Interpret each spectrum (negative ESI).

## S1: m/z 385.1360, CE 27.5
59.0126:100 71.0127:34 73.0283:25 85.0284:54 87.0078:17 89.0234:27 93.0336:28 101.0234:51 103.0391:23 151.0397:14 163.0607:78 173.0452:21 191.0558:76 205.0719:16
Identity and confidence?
Likely formula C14H26O12 ([M-H]-, ion C14H25O12-).

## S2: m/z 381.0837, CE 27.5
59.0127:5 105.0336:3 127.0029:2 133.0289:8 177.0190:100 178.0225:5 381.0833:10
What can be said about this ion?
Formula candidates: C18H13N4O6- (score 0.14, explains 83%). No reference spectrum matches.

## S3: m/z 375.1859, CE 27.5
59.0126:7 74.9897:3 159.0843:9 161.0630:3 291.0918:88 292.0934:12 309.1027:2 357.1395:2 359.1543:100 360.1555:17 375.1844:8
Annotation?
Formula candidates: C19H27N4O2S- (score 0.68, explains 65%). Top candidate: [M-H]- of C19H28N4O2S. If C19H27N4O2S-: fragment formulas: 359.1543 C18H23N4O2S-, 291.0918 C13H15N4O2S-. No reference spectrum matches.

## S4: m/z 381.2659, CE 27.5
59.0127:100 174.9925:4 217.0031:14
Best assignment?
Formula candidates: C23H33N4O- (score 0.15, explains 54%). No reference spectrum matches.

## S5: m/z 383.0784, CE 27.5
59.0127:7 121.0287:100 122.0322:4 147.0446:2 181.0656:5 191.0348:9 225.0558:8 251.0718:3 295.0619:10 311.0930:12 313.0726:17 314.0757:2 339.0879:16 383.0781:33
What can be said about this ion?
Likely formula C20H16O8 ([M-H]-, ion C20H15O8-).

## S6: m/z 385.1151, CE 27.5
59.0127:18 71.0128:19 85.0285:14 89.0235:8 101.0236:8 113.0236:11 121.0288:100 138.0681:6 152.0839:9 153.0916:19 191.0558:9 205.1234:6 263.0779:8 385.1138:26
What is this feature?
Formula candidates: C18H17N4O6- (score 0.31, explains 90%). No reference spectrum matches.

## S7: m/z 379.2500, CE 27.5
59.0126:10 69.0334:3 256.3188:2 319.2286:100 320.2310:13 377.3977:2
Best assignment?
Mass differences fit C2H4O2 to 319.2286. Formula candidates: C22H35O5- (score 0.11, explains 44%). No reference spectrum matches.

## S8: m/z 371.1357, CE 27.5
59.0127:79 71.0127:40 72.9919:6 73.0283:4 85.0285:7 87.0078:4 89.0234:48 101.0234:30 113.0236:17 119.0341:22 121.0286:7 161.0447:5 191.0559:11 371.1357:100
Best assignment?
Formula candidates: C18H19N4O5- (score 0.21, explains 96%). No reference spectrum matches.

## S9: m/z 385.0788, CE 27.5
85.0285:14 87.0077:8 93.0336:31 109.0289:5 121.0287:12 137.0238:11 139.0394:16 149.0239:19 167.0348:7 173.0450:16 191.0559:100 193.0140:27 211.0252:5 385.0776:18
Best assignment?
Formula candidates: C17H13N4O7- (score 0.61, explains 97%). Top candidate: [M-H]- of C17H14N4O7. If C17H13N4O7-: peaks explained: 211.0252 C9H7O6-, 193.0140 C9H5O5-, 167.0348 C8H7O4-, 149.0239 C8H5O3-, 109.0289 C6H5O2-. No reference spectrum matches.

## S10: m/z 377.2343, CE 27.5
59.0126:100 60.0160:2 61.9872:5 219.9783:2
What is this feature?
Formula candidates: C23H29N4O- (score 0.14, explains 53%). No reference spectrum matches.

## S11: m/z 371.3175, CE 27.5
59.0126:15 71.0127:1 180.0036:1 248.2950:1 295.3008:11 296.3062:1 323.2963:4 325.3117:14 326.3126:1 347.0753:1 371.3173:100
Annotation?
The ion is C22H43O4-.
Annotated peaks: 295.3008 C20H39O- | 323.2963 C21H39O2- | 325.3117 C21H41O2- | 371.3173 C22H43O4- precursor

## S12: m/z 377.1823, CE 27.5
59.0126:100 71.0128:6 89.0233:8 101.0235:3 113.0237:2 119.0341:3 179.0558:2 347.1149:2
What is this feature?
Tentative composition C17H29O9-. The call may need more than this one scan.

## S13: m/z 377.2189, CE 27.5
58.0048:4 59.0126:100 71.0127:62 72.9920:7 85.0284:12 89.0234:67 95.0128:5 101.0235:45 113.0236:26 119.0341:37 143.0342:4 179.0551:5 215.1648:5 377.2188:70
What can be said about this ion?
Formula candidates: C19H29N4O4- (score 0.12, explains 91%). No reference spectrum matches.

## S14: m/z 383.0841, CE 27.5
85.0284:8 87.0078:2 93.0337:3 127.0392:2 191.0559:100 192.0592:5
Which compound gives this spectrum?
Formula candidates: C14H15N4O9- (score 0.27, explains 100%). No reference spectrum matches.

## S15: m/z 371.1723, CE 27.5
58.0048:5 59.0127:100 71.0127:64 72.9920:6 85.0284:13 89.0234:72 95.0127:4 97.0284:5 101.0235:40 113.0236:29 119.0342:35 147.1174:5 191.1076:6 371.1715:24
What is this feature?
Formula candidates: C19H23N4O4- (score 0.66, explains 92%). Top candidate: [M-H]- of C19H24N4O4. If C19H23N4O4-: assigned ions: 191.1076 C12H15O2-, 147.1174 C11H15-. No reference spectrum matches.

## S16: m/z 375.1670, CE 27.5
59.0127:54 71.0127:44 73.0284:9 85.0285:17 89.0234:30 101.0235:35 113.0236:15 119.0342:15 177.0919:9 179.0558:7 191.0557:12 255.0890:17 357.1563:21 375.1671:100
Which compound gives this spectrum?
Mass differences fit H2O to 357.1563. Formula candidates: C18H23N4O5- (score 0.53, explains 97%). Top candidate: [M-H]- of C18H24N4O5. If C18H23N4O5-: fragments: 357.1563 C18H21N4O4-, 255.0890 C13H11N4O2-, 177.0919 C11H13O2-. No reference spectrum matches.

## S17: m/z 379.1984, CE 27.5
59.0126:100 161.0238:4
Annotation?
Formula candidates: C18H27N4O5- (score 0.56, explains 94%). Top candidate: [M-H]- of C18H28N4O5. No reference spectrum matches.

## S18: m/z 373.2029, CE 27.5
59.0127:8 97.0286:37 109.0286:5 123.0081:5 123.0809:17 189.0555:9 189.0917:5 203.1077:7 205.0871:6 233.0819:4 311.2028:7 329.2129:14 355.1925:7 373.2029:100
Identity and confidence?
The ion is C22H29O5-.
Annotated peaks: 123.0809 C8H11O- | 189.0555 C11H9O3- | 189.0917 C12H13O2- | 203.1077 C13H15O2- | 205.0871 C12H13O3- | 233.0819 C13H13O4- | 311.2028 C21H27O2- | 329.2129 C21H29O3- | 355.1925 C22H27O4- | 373.2029 C22H29O5- precursor

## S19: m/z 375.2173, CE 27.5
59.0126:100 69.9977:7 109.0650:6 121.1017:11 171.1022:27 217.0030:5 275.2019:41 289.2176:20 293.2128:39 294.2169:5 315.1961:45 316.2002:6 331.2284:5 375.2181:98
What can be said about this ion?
Mass differences fit C2H4O2 to 315.1961, C3H2O3 to 289.2176. No confident formula. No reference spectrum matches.

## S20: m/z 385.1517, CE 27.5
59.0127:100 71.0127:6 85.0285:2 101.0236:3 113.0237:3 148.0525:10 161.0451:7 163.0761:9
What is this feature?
Formula candidates: C19H21N4O5- (score 0.60, explains 97%). Top candidate: [M-H]- of C19H22N4O5. If C19H21N4O5-: peaks explained: 163.0761 C10H11O2-, 161.0451 C6H9O5-, 148.0525 C7H6N3O-. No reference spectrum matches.

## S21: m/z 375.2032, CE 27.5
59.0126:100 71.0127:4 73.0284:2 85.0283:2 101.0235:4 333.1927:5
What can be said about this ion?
Formula candidates: C19H27N4O4- (score 0.34, explains 95%). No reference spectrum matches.

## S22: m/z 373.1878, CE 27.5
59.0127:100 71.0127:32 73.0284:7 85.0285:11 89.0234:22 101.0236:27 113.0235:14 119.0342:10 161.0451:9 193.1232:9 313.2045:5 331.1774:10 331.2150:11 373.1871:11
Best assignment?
Tentative composition C18H29O8-. The call may need more than this one scan.

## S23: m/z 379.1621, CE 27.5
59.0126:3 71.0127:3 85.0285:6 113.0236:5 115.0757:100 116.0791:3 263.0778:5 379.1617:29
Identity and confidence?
Formula candidates: C17H23N4O6- (score 0.33, explains 86%). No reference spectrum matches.

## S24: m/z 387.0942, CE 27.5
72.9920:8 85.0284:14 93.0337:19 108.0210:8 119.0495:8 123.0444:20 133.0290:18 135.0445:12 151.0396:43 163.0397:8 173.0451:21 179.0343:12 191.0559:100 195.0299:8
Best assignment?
Formula candidates: C17H15N4O7- (score 0.09, explains 96%). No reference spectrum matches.

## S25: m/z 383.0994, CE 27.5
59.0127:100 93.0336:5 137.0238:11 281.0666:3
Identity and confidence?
Formula candidates: C18H15N4O6- (score 0.28, explains 94%). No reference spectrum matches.

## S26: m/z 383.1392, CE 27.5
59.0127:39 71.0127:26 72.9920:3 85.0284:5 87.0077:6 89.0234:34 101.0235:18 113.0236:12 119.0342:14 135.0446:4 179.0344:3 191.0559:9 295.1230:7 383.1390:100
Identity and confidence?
Formula candidates: C16H23N4O5S- (score 0.32, explains 97%). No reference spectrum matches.

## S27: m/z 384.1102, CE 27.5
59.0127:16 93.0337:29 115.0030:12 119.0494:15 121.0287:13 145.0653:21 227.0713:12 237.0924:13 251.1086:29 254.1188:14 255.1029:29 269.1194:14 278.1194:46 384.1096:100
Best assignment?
No confident formula. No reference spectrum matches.

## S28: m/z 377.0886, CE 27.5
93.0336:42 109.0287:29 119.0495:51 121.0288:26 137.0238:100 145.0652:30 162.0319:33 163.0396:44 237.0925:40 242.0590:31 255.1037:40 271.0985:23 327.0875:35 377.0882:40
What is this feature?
No confident formula. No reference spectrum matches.

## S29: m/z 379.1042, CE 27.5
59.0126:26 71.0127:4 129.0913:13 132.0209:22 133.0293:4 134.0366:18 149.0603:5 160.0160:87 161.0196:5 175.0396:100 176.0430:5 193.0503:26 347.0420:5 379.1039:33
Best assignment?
No confident formula. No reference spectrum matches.

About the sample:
Species named by the depositors: Solidago canadensis
MS platform: Q Exactive
Study: Reference metabolome of Solidago canadensis, several tissues, redundant spectra removed
